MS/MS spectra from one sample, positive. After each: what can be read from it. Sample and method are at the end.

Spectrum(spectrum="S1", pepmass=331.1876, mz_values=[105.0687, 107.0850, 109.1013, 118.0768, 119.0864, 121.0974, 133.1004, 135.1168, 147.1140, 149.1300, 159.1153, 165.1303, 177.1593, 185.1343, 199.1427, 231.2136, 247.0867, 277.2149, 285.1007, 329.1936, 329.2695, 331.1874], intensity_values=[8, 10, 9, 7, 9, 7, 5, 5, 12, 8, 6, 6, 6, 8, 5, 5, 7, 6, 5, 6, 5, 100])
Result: Likely formula C18H28O4 ([M+Na]+, ion C18H28NaO4+). Retention 5.5 min.

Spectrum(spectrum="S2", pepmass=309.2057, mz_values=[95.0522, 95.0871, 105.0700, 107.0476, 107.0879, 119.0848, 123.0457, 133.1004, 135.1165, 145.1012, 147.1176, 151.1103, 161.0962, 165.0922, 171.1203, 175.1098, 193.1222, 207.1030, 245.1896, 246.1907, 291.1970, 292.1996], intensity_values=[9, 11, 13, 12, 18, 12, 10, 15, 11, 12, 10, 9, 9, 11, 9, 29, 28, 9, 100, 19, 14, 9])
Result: Composition C18H29O4+; not identified further. This scan alone may not settle the call. (p = 0.94). Retention 5.5 min.
Fragment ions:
- m/z 105.0700 C8H9+
- m/z 119.0848 C9H11+
- m/z 133.1004 C10H13+
- m/z 135.1165 C10H15+
- m/z 145.1012 C11H13+
- m/z 147.1176 C11H15+
- m/z 161.0962 C11H13O+
- m/z 193.1222 C12H17O2+
- m/z 245.1896 C17H25O+ (CH2O2 + H2O lost)

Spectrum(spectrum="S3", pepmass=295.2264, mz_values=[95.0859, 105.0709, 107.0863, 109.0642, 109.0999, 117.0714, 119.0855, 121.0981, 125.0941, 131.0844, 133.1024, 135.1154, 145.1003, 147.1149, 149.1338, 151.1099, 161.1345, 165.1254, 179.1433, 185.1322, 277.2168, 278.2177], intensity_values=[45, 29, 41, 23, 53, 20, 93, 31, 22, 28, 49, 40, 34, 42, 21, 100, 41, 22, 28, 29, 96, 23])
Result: Composition C18H31O3+; not identified further. This scan alone may not settle the call. Retention 5.5 min.

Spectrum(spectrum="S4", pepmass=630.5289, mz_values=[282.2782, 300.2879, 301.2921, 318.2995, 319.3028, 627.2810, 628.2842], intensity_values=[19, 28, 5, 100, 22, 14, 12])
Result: A weak lead: Cer 36:1;O6, C36H71NO7, [M+H]+. (p = 0.80). Retention 5.5 min.
Fragment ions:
- m/z 282.2782 C18H36NO+
- m/z 300.2879 C18H38NO2+
- m/z 318.2995 C18H40NO3+

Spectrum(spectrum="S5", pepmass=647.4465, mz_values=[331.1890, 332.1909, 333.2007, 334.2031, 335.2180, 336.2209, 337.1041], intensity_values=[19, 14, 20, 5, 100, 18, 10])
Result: Tentative composition C36H64NaO8+. (p = 0.80). Retention 5.6 min.
Fragment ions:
- m/z 335.2180 C18H32NaO4+

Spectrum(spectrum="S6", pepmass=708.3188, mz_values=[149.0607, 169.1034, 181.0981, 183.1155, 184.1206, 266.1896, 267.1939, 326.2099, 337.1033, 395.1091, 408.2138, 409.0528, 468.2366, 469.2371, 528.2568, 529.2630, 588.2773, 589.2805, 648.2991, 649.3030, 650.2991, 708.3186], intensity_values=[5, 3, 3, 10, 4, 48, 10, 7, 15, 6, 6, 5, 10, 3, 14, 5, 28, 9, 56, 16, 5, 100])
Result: Neutral losses: C2H4O2 to 648.2991, C6H12O6 to 528.2568. No confident formula. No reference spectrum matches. Retention 5.6 min.

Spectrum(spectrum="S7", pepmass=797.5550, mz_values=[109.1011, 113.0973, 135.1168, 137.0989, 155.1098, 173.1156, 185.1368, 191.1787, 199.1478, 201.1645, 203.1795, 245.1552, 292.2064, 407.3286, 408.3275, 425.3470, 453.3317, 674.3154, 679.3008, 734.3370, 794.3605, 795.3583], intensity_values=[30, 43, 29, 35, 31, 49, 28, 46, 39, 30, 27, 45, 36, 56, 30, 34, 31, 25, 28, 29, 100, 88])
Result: Small ions: 135.1168 C10H15+, 109.1011 C8H13+. No confident formula. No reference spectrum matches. Retention 5.7 min.

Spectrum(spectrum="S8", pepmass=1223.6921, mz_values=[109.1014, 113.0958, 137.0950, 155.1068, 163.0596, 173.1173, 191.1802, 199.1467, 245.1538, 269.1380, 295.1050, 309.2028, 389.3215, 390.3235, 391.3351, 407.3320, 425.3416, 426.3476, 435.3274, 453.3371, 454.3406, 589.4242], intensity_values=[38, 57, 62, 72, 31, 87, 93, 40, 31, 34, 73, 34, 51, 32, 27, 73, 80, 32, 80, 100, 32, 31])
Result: Small ions: 173.1173 C9H17O3+, 155.1068 C9H15O2+, 109.1014 C8H13+. No confident formula. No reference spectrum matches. Retention 5.7 min.

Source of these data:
Organism or sample type: Atta texana
Instrument: maXis
Method: C18 reversed phase LC, maXis Q-TOF, ESI positive
Material: fungus garden
Extract: dichloromethane-methanol (2:1)
Setting: fungus garden layer A
Title: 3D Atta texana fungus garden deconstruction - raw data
